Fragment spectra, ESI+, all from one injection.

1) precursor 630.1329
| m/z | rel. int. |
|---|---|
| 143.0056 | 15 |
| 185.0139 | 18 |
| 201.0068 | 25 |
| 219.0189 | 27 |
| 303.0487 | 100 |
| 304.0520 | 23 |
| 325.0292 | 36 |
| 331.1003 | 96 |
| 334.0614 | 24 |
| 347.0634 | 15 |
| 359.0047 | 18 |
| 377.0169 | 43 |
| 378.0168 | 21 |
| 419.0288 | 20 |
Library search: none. Candidate ion formulas, none certain: C25H28NO18+ (score 0.18, explains 96%). RT 164 s.

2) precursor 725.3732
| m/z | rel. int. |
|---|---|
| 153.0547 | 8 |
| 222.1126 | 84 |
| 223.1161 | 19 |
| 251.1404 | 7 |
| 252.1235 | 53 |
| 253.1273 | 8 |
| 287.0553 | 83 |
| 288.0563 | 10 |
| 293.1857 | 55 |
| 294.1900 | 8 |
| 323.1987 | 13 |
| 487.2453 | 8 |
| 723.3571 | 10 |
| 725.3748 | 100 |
Tentative composition C38H53N4O10+. RT 171 s.
Assigned peaks: 725.3748: precursor | 323.1987: C17H27N2O4+ | 252.1235: C13H18NO4+ | 251.1404: C13H19N2O3+ | 153.0547: C8H9O3+

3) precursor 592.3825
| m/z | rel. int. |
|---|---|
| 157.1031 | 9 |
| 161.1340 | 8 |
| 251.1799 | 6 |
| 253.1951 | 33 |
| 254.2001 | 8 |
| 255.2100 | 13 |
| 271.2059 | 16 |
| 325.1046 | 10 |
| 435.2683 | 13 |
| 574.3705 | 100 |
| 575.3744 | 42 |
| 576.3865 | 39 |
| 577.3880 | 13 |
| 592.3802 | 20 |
Tentative composition C33H54NO8+. A better scan would help confirm this. RT 171 s.

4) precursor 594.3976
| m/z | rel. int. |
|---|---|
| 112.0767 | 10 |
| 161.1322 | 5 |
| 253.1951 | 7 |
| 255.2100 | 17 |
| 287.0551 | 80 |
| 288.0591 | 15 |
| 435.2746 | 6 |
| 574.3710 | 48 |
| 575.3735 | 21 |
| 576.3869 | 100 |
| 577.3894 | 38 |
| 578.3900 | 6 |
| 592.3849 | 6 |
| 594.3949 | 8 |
Tentative composition C33H56NO8+. RT 177 s.

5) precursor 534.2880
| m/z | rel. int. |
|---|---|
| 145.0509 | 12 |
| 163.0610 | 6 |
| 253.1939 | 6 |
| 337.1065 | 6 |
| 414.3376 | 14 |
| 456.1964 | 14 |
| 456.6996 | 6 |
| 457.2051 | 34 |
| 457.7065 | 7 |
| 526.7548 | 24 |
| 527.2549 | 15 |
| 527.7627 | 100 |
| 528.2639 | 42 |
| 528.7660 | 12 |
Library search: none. No confident formula. RT 180 s.

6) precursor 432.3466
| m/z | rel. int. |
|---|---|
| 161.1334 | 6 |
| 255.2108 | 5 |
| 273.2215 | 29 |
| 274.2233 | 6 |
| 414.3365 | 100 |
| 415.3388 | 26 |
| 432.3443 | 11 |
[M+H]+ of C27H45NO3; a weak lead is CC1CNC2C(C)C3C(CC4C5CCC6CC(O)CCC6(C)C5CCC43C)OC2(O)C1 or something close to it. RT 182 s.
Assigned peaks: 414.3365: C27H44NO2+ loss of H2O | 273.2215: C19H29O+ | 255.2108: C19H27+ | 161.1334: C12H17+
Candidates for C27H45NO3 [M+H]+, with the chance of each: CC1CNC2C(C)C3C(CC4C5CCC6CC(O)CCC6(C)C5CCC43C)OC2(O)C1, p=35% | CC1CNC2(CC1O)OC1CC3C4CCC5CC(O)CCC5(C)C4CCC3(C)C1C2C, p=6% | Peimine, CC1CCC2N(C1)CC1C3CC4C(CC(O)C5CC(O)CCC54C)C3CCC1C2(C)O, p=3% | none of these, p=56%

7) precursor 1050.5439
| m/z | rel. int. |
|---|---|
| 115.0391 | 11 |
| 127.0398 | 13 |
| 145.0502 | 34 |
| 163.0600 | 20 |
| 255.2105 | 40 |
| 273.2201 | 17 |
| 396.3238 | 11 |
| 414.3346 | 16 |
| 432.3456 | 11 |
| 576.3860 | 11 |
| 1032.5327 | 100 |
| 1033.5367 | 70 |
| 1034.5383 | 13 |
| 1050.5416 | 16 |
The ion is C50H84NO22+. RT 182 s.
Assigned peaks: 1033.5367: C50H81O22+ loss of NH3 | 255.2105: C19H27+ | 163.0600: C6H11O5+ | 145.0502: C6H9O4+ | 127.0398: C6H7O3+ | 115.0391: C5H7O3+

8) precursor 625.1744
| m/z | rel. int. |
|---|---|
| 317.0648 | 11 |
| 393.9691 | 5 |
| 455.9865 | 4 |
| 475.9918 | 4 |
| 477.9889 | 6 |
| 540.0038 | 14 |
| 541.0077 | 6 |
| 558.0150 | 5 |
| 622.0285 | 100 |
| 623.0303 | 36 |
The ion is C28H33O16+. Much of the strong signal is not assigned to this ion. RT 183 s.

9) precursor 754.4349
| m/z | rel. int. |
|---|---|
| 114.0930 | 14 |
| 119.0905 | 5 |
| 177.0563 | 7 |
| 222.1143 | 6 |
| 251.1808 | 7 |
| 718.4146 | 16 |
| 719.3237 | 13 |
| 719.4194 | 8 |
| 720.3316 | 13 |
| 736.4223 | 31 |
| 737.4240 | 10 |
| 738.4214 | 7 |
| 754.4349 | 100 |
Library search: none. Candidate ion formulas, none certain: C46H60NO8+ (score 0.39, explains 67%). Precursor loses 2 H2O to 718.4146. RT 190 s.

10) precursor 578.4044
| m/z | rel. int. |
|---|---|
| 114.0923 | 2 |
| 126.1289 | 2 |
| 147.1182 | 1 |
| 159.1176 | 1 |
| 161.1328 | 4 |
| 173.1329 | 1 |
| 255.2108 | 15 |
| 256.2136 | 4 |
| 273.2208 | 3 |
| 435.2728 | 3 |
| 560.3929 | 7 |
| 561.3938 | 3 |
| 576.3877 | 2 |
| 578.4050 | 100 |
Likely CC1CCC2(NC1)OC1CC3C4CCC5CC(OC6OC(CO)C(O)C(O)C6O)CCC5(C)C4CCC3(C)C1C2C or a close isomer (C33H55NO7, [M+H]+). Likely class: Steroids and steroid derivatives. RT 193 s.
Assigned peaks: 578.4050: precursor | 273.2208: C19H29O+ | 255.2108: C19H27+ | 173.1329: C13H17+ | 161.1328: C12H17+ | 159.1176: C12H15+ | 147.1182: C11H15+ | 126.1289: C8H16N+ | 114.0923: C6H12NO+
Candidates for C33H55NO7 [M+H]+, with the chance of each: CC1CCC2(NC1)OC1CC3C4CCC5CC(OC6OC(CO)C(O)C(O)C6O)CCC5(C)C4CCC3(C)C1C2C, p=71% | none of these, p=29%

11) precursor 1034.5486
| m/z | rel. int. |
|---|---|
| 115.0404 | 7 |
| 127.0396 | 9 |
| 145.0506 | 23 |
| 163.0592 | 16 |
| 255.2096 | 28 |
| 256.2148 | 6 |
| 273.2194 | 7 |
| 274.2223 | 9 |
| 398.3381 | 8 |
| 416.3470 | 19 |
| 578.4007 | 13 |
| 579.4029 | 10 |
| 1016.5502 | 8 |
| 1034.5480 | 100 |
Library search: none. No confident formula. Precursor loses H2O to 1016.5502. RT 193 s.

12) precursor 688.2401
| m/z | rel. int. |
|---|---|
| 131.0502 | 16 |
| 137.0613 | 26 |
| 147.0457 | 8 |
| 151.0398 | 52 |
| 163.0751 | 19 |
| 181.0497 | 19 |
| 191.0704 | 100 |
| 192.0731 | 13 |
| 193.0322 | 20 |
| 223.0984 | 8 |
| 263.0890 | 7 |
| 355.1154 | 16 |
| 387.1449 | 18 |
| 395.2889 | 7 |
Tentative composition C34H42NO12S+. RT 199 s.
Assigned peaks: 223.0984: C12H15O4+ | 193.0322: C10H9O2S+ | 191.0704: C11H11O3+ | 181.0497: C9H9O4+ | 163.0751: C10H11O2+ | 151.0398: C8H7O3+ | 147.0457: C9H7O2+ | 137.0613: C8H9O2+ | 131.0502: C9H7O+

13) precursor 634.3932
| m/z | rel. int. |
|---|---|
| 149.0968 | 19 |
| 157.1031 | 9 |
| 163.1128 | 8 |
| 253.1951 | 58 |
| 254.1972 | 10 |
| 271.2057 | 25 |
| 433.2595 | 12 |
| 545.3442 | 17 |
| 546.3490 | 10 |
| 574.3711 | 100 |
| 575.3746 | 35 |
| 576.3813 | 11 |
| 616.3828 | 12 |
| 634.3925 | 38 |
Tentative composition C35H56NO9+. A better scan would help confirm this. RT 202 s.

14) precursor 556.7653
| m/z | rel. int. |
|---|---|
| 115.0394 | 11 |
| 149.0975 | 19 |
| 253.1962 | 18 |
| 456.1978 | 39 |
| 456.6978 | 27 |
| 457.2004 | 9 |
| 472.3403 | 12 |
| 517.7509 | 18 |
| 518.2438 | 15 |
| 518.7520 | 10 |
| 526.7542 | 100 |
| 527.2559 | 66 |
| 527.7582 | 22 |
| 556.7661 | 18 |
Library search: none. No confident formula. RT 202 s.

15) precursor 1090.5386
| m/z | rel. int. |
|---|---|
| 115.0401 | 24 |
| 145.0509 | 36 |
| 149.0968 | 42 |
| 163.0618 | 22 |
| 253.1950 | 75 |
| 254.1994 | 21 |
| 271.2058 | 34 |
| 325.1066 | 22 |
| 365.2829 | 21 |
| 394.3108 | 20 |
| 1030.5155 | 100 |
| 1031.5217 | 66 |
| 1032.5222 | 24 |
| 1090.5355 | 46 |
Likely formula C52H83NO23 ([M+H]+, ion C52H84NO23+). RT 203 s.
Assigned peaks: 1031.5217: C50H79O22+ loss of C2H5NO | 325.1066: C19H17O5+ | 271.2058: C19H27O+ | 253.1950: C19H25+ | 163.0618: C6H11O5+ | 149.0968: C10H13O+ | 145.0509: C6H9O4+ | 115.0401: C5H7O3+
Candidates for C52H83NO23 [M+H]+, with the chance of each: CC(=O)OC1CC(C)CNC12OC1CC3C4CC=C5CC(OC6OC(CO)C(OC7OC(CO)C(O)C(OC8OCC(O)C(O)C8O)C7OC7OC(CO)C(O)C(O)C7O)C(O)C6O)CCC5(C)C4CCC3(C)C1C2C (in silico), p=20% | none of these, p=80%

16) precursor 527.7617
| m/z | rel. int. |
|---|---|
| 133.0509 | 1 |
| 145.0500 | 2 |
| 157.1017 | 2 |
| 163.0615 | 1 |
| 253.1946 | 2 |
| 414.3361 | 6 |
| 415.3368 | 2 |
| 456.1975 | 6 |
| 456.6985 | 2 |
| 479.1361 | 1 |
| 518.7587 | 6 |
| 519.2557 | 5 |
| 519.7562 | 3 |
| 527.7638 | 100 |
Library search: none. No confident formula. RT 203 s.

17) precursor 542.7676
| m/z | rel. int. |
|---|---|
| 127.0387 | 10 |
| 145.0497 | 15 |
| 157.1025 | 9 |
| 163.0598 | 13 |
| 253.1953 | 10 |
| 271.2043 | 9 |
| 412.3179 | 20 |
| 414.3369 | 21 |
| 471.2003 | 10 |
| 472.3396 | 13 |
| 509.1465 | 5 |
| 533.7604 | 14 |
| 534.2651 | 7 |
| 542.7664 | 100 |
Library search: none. No confident formula. Low-mass fragments fit 157.1025 C12H13+. RT 203 s.

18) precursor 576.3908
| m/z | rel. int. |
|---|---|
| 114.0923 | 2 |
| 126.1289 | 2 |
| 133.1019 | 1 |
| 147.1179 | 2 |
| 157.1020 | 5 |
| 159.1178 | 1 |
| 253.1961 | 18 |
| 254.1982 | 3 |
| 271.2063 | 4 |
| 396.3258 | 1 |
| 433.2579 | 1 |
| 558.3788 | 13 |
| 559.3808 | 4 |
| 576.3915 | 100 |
[M+H]+ of C33H53NO7; a weak lead is 3beta-{O-glucopyranosyloxy}-22alphaN-spirosol-5-ene, CC1CCC2(NC1)OC1CC3C4CC=C5CC(OC6OC(CO)C(O)C(O)C6O)CCC5(C)C4CCC3(C)C1C2C or something close to it. RT 204 s.
Assigned peaks: 576.3915: precursor | 558.3788: C33H52NO6+ loss of H2O | 433.2579: C25H37O6+ | 271.2063: C19H27O+ | 253.1961: C19H25+ | 159.1178: C12H15+ | 157.1020: C12H13+ | 147.1179: C11H15+ | 133.1019: C10H13+ | 126.1289: C8H16N+ | 114.0923: C6H12NO+
Candidates for C33H53NO7 [M+H]+, with the chance of each: 3beta-{O-glucopyranosyloxy}-22alphaN-spirosol-5-ene, CC1CCC2(NC1)OC1CC3C4CC=C5CC(OC6OC(CO)C(O)C(O)C6O)CCC5(C)C4CCC3(C)C1C2C, p=51% | none of these, p=49%

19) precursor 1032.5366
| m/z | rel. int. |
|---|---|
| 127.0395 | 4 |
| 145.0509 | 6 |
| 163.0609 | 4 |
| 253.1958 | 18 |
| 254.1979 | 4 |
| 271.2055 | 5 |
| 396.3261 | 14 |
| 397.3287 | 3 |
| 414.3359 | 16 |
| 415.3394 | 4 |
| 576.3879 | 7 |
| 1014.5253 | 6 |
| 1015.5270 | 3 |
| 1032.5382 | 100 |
Likely Dehydrotomatine, CC1CCC2(NC1)OC1CC3C4CC=C5CC(OC6OC(CO)C(OC7OC(CO)C(O)C(OC8OCC(O)C(O)C8O)C7OC7OC(CO)C(O)C(O)C7O)C(O)C6O)CCC5(C)C4CCC3(C)C1C2C or a close isomer (C50H81NO21, [M+H]+). Likely class: Steroids and steroid derivatives. RT 204 s.
Assigned peaks: 1032.5382: precursor | 1015.5270: C50H79O21+ loss of NH3 | 1014.5253: C50H80NO20+ loss of H2O | 271.2055: C19H27O+ | 253.1958: C19H25+ | 163.0609: C6H11O5+ | 145.0509: C6H9O4+ | 127.0395: C6H7O3+
Candidates for C50H81NO21 [M+H]+, with the chance of each: Dehydrotomatine, CC1CCC2(NC1)OC1CC3C4CC=C5CC(OC6OC(CO)C(OC7OC(CO)C(O)C(OC8OCC(O)C(O)C8O)C7OC7OC(CO)C(O)C(O)C7O)C(O)C6O)CCC5(C)C4CCC3(C)C1C2C, p=44% | none of these, p=56%

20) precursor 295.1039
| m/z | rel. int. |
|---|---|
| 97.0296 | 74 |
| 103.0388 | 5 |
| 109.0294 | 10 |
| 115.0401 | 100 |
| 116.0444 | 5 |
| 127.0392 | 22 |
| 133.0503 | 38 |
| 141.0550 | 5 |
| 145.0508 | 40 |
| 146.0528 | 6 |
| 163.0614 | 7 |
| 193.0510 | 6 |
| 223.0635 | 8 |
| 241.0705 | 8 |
Likely formula C11H18O9 ([M+H]+, ion C11H19O9+). RT 205 s.
Assigned peaks: 241.0705: C11H13O6+ loss of 3 H2O | 223.0635: C11H11O5+ loss of H8O4 | 193.0510: C10H9O4+ | 163.0614: C6H11O5+ | 145.0508: C6H9O4+ | 141.0550: C7H9O3+ | 133.0503: C5H9O4+ | 127.0392: C6H7O3+ | 115.0401: C5H7O3+ | 109.0294: C6H5O2+ | 103.0388: C4H7O3+ | 97.0296: C5H5O2+
Candidates for C11H20O10 [M+H-H2O]+, with the chance of each: Vicianose, OC1COC(OCC2OC(O)C(O)C(O)C2O)C(O)C1O, p=12% | none of these, p=88%

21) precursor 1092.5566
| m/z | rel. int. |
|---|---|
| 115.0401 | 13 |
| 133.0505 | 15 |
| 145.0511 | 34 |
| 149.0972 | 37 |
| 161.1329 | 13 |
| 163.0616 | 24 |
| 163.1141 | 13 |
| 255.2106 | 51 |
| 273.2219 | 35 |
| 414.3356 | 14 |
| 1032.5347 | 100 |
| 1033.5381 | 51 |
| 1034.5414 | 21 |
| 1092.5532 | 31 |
Tentative composition C52H86NO23+. RT 207 s.
Assigned peaks: 1092.5532: precursor | 1032.5347: C50H82NO21+ loss of C2H4O2 | 273.2219: C19H29O+ | 255.2106: C19H27+ | 163.1141: C11H15O+ | 163.0616: C6H11O5+ | 161.1329: C12H17+ | 149.0972: C10H13O+ | 145.0511: C6H9O4+ | 133.0505: C5H9O4+ | 115.0401: C5H7O3+
Candidates for C52H85NO23 [M+H]+, with the chance of each: CC(=O)OC1CC(C)CNC12OC1CC3C4CCC5CC(OC6OC(CO)C(OC7OC(CO)C(O)C(OC8OCC(O)C(O)C8O)C7OC7OC(CO)C(O)C(O)C7O)C(O)C6O)CCC5(C)C4CCC3(C)C1C2C, p=40% | none of these, p=60%

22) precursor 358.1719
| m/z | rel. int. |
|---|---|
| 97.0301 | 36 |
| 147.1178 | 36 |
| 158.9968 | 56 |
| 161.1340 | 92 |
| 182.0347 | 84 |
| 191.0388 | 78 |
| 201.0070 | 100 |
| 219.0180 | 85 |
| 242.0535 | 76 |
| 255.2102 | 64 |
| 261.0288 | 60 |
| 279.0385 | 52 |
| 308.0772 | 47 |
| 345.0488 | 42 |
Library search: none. No confident formula. Low-mass fragments fit 161.1340 C12H17+, 147.1178 C11H15+, 97.0301 C5H5O2+. RT 214 s.

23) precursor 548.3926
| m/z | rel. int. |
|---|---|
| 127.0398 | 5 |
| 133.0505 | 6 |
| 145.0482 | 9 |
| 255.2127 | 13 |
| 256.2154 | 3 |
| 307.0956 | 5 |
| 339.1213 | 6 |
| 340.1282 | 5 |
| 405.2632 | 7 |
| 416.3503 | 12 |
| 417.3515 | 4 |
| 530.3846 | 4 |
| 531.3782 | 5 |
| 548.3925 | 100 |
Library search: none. No confident formula. Precursor loses H2O to 530.3846, C5H8O4 to 416.3503. RT 217 s.

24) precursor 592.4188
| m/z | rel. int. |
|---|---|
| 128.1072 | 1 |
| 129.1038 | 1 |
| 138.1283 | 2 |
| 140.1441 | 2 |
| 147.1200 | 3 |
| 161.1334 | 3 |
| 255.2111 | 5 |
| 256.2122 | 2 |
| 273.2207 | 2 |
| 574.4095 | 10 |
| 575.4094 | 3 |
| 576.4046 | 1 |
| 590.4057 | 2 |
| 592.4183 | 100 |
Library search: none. No confident formula. Precursor loses H2O to 574.4095. Low-mass fragments fit 161.1334 C12H17+, 140.1441 C9H18N+. RT 220 s.

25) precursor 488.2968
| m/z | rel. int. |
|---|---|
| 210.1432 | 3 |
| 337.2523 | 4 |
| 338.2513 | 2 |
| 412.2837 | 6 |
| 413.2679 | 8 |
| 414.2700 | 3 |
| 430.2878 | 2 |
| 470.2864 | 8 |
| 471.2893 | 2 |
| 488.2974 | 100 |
Tentatively glycocholic acid, CC(CCC(=O)NCC(=O)O)C1CCC2C3C(O)CC4CC(O)CCC4(C)C3CC(O)C12C (C26H43NO6, [M+Na]+). Likely class: Steroids and steroid derivatives. RT 249 s.
Assigned peaks: 488.2974: precursor | 413.2679: C24H38NaO4+ loss of C2H5NO2 | 338.2513: C23H32NO+
Candidates for C26H43NO6 [M+Na]+, with the chance of each: glycocholic acid, CC(CCC(=O)NCC(=O)O)C1CCC2C3C(O)CC4CC(O)CCC4(C)C3CC(O)C12C, p=58% | CC(CCC(=O)NCC(=O)O)C1CCC2C3CC(O)C4CC(O)CCC4(C)C3CC(O)C12C, p=4% | none of these, p=38%

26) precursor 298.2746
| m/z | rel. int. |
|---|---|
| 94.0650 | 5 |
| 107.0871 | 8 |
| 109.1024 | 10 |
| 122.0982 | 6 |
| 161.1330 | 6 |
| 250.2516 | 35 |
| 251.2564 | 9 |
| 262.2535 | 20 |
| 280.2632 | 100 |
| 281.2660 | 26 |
A weak lead: SPB 18:2;O2, C18H35NO2, [M+H]+. RT 311 s.
Assigned peaks: 280.2632: C18H34NO+ loss of H2O | 262.2535: C18H32N+ loss of 2 H2O | 161.1330: C12H17+ | 122.0982: C8H12N+ | 109.1024: C8H13+ | 107.0871: C8H11+ | 94.0650: C6H8N+

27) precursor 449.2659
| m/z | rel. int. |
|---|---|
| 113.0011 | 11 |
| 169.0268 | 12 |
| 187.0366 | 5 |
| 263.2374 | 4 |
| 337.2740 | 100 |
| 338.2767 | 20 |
[M+H]+ of C22H41O7P; a weak lead is CCCCCC=CCC=CCCCCCCCC(=O)OCC(O)COP(=O)(O)OC or something close to it. Likely class: Glycerophospholipids. RT 368 s.
Assigned peaks: 337.2740: C21H37O3+ | 263.2374: C18H31O+ | 187.0366: C4H12O6P+ | 169.0268: C4H10O5P+ | 113.0011: CH6O4P+
Candidates for C22H41O7P [M+H]+, with the chance of each: CCCCCC=CCC=CCCCCCCCC(=O)OCC(O)COP(=O)(O)OC, p=60% | CCCCCC=CCC=CCCCCCCCC(=O)OC(CO)COP(=O)(O)OC (in silico), p=4% | none of these, p=36%

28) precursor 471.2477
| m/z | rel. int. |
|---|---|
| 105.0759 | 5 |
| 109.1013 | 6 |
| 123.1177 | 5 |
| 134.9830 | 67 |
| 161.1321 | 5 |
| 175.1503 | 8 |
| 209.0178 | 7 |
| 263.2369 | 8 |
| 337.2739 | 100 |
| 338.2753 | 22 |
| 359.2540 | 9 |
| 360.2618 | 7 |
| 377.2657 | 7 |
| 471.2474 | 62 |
[M+Na]+ of C22H41O7P; a weak lead is CCCCCC=CCC=CCCCCCCCC(=O)OCC(O)COP(=O)(O)OC or something close to it. Likely class: Glycerophospholipids. RT 368 s.
Assigned peaks: 471.2474: precursor | 377.2657: C21H38NaO4+ loss of CH3O3P | 175.1503: C13H19+ | 134.9830: CH5NaO4P+ | 123.1177: C9H15+ | 109.1013: C8H13+
Candidates for C22H41O7P [M+Na]+, with the chance of each: CCCCCC=CCC=CCCCCCCCC(=O)OCC(O)COP(=O)(O)OC, p=55% | CCCCCC=CCC=CCCCCCCCC(=O)OC(CO)COP(=O)(O)OC (in silico), p=6% | none of these, p=39%

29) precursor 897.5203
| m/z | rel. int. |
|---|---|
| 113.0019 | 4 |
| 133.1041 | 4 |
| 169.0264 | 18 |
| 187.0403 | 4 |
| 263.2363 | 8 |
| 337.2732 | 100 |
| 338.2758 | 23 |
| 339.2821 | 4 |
Tentative composition C44H83O14P2+. RT 368 s.
Assigned peaks: 337.2732: C21H37O3+ | 263.2363: C18H31O+ | 187.0403: C11H7O3+ | 169.0264: C4H10O5P+ | 113.0019: CH6O4P+
Candidates for C22H41O7P [2M+H]+, with the chance of each: CCCCCC=CCC=CCCCCCCCC(=O)OCC(O)COP(=O)(O)OC, p=30% | none of these, p=70%

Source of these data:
Organism or sample type: Solanum lycopersicum
Acquired on: maXis
Study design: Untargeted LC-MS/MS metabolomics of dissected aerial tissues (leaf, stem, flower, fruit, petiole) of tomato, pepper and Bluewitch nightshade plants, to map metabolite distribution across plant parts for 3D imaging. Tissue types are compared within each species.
Material: stem
Method: maXis QTOF, C18, positive mode
Title: 3D Nightshade MaXis
